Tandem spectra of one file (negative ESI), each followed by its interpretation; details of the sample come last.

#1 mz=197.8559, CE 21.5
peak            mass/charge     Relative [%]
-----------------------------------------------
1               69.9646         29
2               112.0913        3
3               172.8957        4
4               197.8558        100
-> Likely inorganic or metal-containing ion. A better scan would help confirm this. (p = 0.78). It comes off at 4.6 min.

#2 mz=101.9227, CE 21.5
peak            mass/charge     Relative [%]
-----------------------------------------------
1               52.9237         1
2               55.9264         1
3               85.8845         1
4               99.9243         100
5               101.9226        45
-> Likely inorganic or metal-containing ion. (p = 0.65) The spectrum may be mixed. It comes off at 4.6 min.

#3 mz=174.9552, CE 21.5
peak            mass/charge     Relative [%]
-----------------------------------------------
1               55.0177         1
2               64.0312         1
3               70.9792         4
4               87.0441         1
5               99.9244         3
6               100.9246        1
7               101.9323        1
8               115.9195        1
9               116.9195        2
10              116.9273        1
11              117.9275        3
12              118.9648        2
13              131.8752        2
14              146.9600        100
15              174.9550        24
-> Likely inorganic or metal-containing ion. (p = 0.80). It comes off at 4.6 min.

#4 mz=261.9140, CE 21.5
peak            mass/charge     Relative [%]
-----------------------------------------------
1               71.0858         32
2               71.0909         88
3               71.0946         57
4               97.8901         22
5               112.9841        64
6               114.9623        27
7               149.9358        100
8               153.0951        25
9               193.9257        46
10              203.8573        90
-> Likely inorganic or metal-containing ion. (p = 0.80). It comes off at 4.6 min.

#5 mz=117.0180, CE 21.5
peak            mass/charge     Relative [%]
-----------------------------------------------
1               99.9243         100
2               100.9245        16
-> Likely inorganic or metal-containing ion. A better scan would help confirm this. (p = 0.78) The spectrum may be mixed. It comes off at 4.6 min.

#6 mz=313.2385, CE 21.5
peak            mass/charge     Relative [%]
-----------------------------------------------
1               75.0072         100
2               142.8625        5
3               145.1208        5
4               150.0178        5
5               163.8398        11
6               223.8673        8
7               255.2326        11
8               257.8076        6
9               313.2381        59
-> C18H33O4-; most likely C18H34O4 as [M-H]-. No structure assigned. Much of the strong signal is not assigned to this ion. It comes off at 4.6 min.

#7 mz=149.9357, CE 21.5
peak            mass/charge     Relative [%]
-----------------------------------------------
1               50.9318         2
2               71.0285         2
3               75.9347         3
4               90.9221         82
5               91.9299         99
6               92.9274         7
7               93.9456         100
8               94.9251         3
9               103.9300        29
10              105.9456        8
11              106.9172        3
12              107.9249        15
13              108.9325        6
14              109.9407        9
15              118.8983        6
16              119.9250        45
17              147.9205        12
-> Likely inorganic or metal-containing ion. (p = 0.80). It comes off at 4.6 min.

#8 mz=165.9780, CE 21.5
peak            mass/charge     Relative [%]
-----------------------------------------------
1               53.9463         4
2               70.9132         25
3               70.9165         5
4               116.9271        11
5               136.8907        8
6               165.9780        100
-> Likely inorganic or metal-containing ion. (p = 0.80). It comes off at 4.6 min.

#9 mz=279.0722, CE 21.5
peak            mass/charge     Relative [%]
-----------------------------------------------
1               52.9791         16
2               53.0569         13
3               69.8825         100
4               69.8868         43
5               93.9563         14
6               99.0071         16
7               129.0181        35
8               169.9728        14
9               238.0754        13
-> Ion formula C10H15O9-; adduct and structure open. A better scan would help confirm this. Much of the strong signal is not assigned to this ion. It comes off at 4.6 min.

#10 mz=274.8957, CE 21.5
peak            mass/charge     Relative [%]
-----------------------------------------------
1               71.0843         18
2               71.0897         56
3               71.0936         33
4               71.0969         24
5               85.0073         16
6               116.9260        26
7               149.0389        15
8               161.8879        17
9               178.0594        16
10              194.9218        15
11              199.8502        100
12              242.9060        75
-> Likely inorganic or metal-containing ion. (p = 0.80). It comes off at 4.6 min.

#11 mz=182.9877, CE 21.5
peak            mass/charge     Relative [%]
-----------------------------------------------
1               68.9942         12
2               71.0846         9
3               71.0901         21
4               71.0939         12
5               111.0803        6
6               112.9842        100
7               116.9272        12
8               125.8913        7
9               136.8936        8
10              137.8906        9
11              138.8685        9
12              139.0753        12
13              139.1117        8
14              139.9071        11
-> Likely inorganic or metal-containing ion. (p = 0.80). It comes off at 4.6 min.

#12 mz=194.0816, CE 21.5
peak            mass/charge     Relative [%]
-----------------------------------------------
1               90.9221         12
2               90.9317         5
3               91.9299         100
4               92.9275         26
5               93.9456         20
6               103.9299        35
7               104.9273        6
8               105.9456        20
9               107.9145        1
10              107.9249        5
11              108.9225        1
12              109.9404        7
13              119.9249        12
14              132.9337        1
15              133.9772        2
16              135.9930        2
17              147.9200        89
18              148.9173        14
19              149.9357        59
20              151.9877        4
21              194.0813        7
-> Likely inorganic or metal-containing ion. (p = 0.80) The spectrum may be mixed. It comes off at 4.6 min.

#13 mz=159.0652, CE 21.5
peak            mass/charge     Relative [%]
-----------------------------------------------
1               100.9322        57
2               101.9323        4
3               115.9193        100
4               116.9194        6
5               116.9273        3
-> Likely inorganic or metal-containing ion. (p = 0.80) The spectrum may be mixed. It comes off at 4.6 min.

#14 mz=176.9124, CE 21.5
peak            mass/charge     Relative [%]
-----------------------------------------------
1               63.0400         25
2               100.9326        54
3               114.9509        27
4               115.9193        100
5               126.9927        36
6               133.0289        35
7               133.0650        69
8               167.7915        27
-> Likely inorganic or metal-containing ion. A better scan would help confirm this. (p = 0.78). It comes off at 4.6 min.

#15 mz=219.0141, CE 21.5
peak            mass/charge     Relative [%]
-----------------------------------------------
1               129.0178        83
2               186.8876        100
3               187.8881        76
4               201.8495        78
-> Likely inorganic or metal-containing ion. (p = 0.65) The spectrum may be mixed. It comes off at 4.6 min.

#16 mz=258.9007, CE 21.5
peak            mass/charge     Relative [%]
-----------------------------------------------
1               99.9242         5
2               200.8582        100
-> Likely inorganic or metal-containing ion. A better scan would help confirm this. (p = 0.78). It comes off at 4.6 min.

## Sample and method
Organism or sample type: Solanum lycopersicum
Mass spectrometer: Thermo Q Exactive Plus Orbitrap
Run details: material: roots; extract: isopropanol/chloroform/methanol lipid extraction; treatment: control (no waterlogging); strain: Moneymaker; method: C30 reversed phase, negative mode; chromatography: Reversed phase; Thermo Accucore C30 (150 x 2.1mm,2.6um)
Title: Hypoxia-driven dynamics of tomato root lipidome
